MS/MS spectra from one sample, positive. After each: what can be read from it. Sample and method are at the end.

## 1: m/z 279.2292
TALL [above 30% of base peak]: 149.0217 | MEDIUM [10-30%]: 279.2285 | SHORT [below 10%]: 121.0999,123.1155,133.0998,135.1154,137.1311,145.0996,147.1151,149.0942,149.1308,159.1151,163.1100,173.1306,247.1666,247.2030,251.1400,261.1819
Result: Tentative composition C18H31O2+. Some main peaks are unassigned, so the spectrum may be mixed. Elutes at 597 s.

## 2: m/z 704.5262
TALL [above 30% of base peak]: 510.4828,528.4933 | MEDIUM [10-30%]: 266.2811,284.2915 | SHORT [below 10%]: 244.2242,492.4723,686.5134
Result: [M+H]+ of C38H73NO10; a weak lead is Alpha-Galactouronosylceramide II, CCCCCCCCCCCCCCCC(O)C(COC1OC(C(=O)O)C(O)C(O)C1O)NC(=O)C(O)CCCCCCCCCCCC or something close to it. Elutes at 598 s.
Ranked candidates for C38H73NO10 [M+H]+: Alpha-Galactouronosylceramide II, CCCCCCCCCCCCCCCC(O)C(COC1OC(C(=O)O)C(O)C(O)C1O)NC(=O)C(O)CCCCCCCCCCCC 0.51 | other 0.49
Peak formulas, by exact mass: 244.2242 C14H30NO2+ | 266.2811 C18H36N+ | 284.2915 C18H38NO+ | 492.4723 C32H62NO2+ | 510.4828 C32H64NO3+ | 528.4933 C32H66NO4+ | 686.5134 C38H72NO9+ (loss of H2O)

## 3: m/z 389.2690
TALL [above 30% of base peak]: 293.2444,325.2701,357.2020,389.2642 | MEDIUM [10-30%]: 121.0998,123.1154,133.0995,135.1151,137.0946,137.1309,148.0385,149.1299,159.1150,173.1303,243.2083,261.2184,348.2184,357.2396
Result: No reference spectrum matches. Formula: undetermined. Low-mass fragments fit 173.1303 C13H17+, 159.1150 C12H15+, 137.1309 C10H17+, 137.0946 C9H13O+, 135.1151 C10H15+, 133.0995 C10H13+, 123.1154 C9H15+, 121.0998 C9H13+. Elutes at 600 s.

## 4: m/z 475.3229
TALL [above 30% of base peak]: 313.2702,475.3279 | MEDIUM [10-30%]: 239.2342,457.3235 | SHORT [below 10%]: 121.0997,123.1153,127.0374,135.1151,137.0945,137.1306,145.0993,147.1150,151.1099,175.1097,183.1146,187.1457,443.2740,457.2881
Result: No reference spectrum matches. Tentative formulas, best first: C25H47O8+ (score 0.42, explains 77%). Precursor loses C6H10O5 to 313.2702. Low-mass fragments fit 151.1099 C10H15O+, 147.1150 C11H15+, 145.0993 C11H13+, 137.1306 C10H17+, 137.0945 C9H13O+, 135.1151 C10H15+, 127.0374 C6H7O3+, 123.1153 C9H15+, 121.0997 C9H13+. Elutes at 604 s.

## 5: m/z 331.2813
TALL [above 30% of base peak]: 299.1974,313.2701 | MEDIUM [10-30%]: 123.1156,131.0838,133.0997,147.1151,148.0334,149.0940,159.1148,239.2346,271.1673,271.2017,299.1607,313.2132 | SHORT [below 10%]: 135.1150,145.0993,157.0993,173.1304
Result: Tentatively the lipid MG 16:0 (C19H38O4, [M+H]+). Elutes at 605 s.
Peak formulas, by exact mass: 123.1156 C9H15+ | 131.0838 C10H11+ | 133.0997 C10H13+ | 135.1150 C10H15+ | 145.0993 C11H13+ | 147.1151 C11H15+ | 149.0940 C10H13O+ | 159.1148 C12H15+ | 173.1304 C13H17+ | 239.2346 C16H31O+ (loss of C3H8O3) | 313.2701 C19H37O3+ (loss of H2O)

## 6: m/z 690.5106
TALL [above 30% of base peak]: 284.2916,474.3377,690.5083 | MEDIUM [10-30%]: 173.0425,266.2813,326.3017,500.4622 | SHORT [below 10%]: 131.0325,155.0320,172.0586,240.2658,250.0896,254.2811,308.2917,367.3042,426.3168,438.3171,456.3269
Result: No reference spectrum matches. Tentative formulas, best first: C37H72NO10+ (score 0.59, explains 93%). If right, neutral C37H71NO10, [M+H]+. If C37H72NO10+: assigned ions: 500.4622 C30H62NO4+, 474.3377 C25H48NO7+, 456.3269 C25H46NO6+, 326.3017 C20H40NO2+, 284.2916 C18H38NO+, 266.2813 C18H36N+, 254.2811 C17H36N+, 173.0425 C7H9O5+, 155.0320 C7H7O4+. Elutes at 606 s.

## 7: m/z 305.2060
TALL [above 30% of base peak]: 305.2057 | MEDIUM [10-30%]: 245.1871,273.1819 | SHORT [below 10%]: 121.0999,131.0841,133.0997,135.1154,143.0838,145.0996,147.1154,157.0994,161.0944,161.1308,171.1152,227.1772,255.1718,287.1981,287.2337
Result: The ion is C17H30NaO3+. This ion alone may not settle the call. Elutes at 611 s.
Peak formulas, by exact mass: 121.0999 C9H13+ | 131.0841 C10H11+ | 133.0997 C10H13+ | 135.1154 C10H15+ | 143.0838 C11H11+ | 145.0996 C11H13+ | 147.1154 C11H15+ | 157.0994 C12H13+ | 161.0944 C11H13O+ | 161.1308 C12H17+ | 227.1772 C17H23+ (loss of H7NaO3) | 245.1871 C17H25O+ (loss of H5NaO2) | 305.2057 C17H30NaO3+ (precursor)

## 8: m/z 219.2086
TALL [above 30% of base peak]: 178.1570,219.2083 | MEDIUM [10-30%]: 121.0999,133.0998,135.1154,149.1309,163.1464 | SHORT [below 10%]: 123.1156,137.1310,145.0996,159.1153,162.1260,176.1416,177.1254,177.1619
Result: The ion is C16H27+. Elutes at 615 s.

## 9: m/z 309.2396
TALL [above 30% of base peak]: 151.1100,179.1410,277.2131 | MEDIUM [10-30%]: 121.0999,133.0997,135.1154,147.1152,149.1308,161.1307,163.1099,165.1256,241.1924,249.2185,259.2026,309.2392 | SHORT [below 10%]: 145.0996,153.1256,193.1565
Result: The ion is C19H33O3+. Class: Fatty Acyls. A better scan would help confirm this. Elutes at 623 s.
Peak formulas, by exact mass: 121.0999 C9H13+ | 133.0997 C10H13+ | 135.1154 C10H15+ | 145.0996 C11H13+ | 147.1152 C11H15+ | 149.1308 C11H17+ | 151.1100 C10H15O+ | 153.1256 C10H17O+ | 161.1307 C12H17+ | 163.1099 C11H15O+ | 165.1256 C11H17O+ | 179.1410 C12H19O+ | 193.1565 C13H21O+ | 241.1924 C18H25+ (loss of CH8O3) | 249.2185 C17H29O+ (loss of C2H4O2) | 259.2026 C18H27O+ (loss of CH6O2) | 277.2131 C18H29O2+ (loss of CH4O) | 309.2392 C19H33O3+ (precursor)

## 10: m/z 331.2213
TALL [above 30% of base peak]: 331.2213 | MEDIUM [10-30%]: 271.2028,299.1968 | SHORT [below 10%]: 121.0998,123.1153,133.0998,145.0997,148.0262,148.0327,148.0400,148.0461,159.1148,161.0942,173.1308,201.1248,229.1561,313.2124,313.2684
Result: The ion is C19H32NaO3+. This ion alone may not settle the call. Elutes at 626 s.

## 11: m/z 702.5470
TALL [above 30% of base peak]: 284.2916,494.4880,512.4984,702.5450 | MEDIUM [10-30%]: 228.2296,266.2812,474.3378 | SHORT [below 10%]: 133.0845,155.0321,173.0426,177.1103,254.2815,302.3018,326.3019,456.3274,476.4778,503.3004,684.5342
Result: Ion C39H76NO9+, likely [M+H]+ of C39H75NO9; structure open. Elutes at 630 s.
Peak formulas, by exact mass: 228.2296 C14H30NO+ | 266.2812 C18H36N+ | 284.2916 C18H38NO+ | 302.3018 C18H40NO2+ | 326.3019 C20H40NO2+ | 474.3378 C25H48NO7+ | 476.4778 C32H62NO+ | 494.4880 C32H64NO2+ | 512.4984 C32H66NO3+ | 702.5450 C39H76NO9+ (precursor)

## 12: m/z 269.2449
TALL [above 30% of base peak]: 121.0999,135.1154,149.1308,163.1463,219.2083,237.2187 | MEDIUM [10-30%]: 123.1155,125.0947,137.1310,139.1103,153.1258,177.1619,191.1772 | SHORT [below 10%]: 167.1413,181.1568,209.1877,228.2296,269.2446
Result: Tentatively the lipid FA 16:1 methyl ester (C17H32O2, [M+H]+). Elutes at 633 s.
Peak formulas, by exact mass: 121.0999 C9H13+ | 123.1155 C9H15+ | 125.0947 C8H13O+ | 135.1154 C10H15+ | 137.1310 C10H17+ | 139.1103 C9H15O+ | 153.1258 C10H17O+ | 167.1413 C11H19O+ | 181.1568 C12H21O+ (loss of C5H12O) | 191.1772 C14H23+ (loss of C3H10O2) | 209.1877 C14H25O+ (loss of C3H8O) | 219.2083 C16H27+ (loss of CH6O2) | 237.2187 C16H29O+ (loss of CH4O) | 269.2446 C17H33O2+ (precursor)

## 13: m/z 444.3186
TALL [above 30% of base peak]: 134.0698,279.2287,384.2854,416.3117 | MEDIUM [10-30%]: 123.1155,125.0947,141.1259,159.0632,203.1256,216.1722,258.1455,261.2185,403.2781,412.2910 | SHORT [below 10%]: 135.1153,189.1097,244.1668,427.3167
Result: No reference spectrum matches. Tentative formulas, best first: C26H42N3O3+ (score 0.14, explains 84%). Precursor loses CH4O to 412.2910. Low-mass fragments fit 159.0632 C7H11O4+, 141.1259 C9H17O+, 135.1153 C10H15+, 134.0698 C7H8N3+, 125.0947 C8H13O+, 123.1155 C9H15+. Elutes at 636 s.

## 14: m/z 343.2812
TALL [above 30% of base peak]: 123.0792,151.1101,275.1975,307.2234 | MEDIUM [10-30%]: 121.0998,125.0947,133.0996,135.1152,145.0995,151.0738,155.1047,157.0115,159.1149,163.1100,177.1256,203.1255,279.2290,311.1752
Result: Ion C20H39O4+, likely [M+H]+ of C20H38O4; structure open. Class: Fatty Acyls. Elutes at 638 s.
Peak formulas, by exact mass: 121.0998 C9H13+ | 123.0792 C8H11O+ | 125.0947 C8H13O+ | 133.0996 C10H13+ | 135.1152 C10H15+ | 145.0995 C11H13+ | 151.0738 C9H11O2+ | 151.1101 C10H15O+ | 155.1047 C9H15O2+ | 159.1149 C12H15+ | 163.1100 C11H15O+ | 177.1256 C12H17O+ | 203.1255 C10H19O4+ | 279.2290 C18H31O2+ (loss of C2H8O2)

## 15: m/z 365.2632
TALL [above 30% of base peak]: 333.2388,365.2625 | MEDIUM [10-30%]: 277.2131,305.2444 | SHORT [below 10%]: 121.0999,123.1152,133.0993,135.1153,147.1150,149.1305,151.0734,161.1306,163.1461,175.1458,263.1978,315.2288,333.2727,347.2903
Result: Tentative composition C20H38NaO4+. This ion alone may not settle the call. Elutes at 641 s.
Peak formulas, by exact mass: 121.0999 C9H13+ | 123.1152 C9H15+ | 133.0993 C10H13+ | 135.1153 C10H15+ | 147.1150 C11H15+ | 149.1305 C11H17+ | 151.0734 C9H11O2+ | 161.1306 C12H17+ | 163.1461 C12H19+ | 175.1458 C13H19+ | 263.1978 C17H27O2+ | 277.2131 C18H29O2+ (loss of C2H9NaO2) | 305.2444 C20H33O2+ (loss of H5NaO2) | 365.2625 C20H38NaO4+ (precursor)

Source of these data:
Listed for the study as a whole: Synechococcus, environmental samples
MS platform: Orbitrap Fusion
Preparation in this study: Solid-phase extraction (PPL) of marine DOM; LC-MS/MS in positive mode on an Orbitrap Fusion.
Method: positive mode MS2, Orbitrap Fusion
Material: algal extract diluted in marine DOM
Project: DOM Interlab-LCMS 2021 - lab20
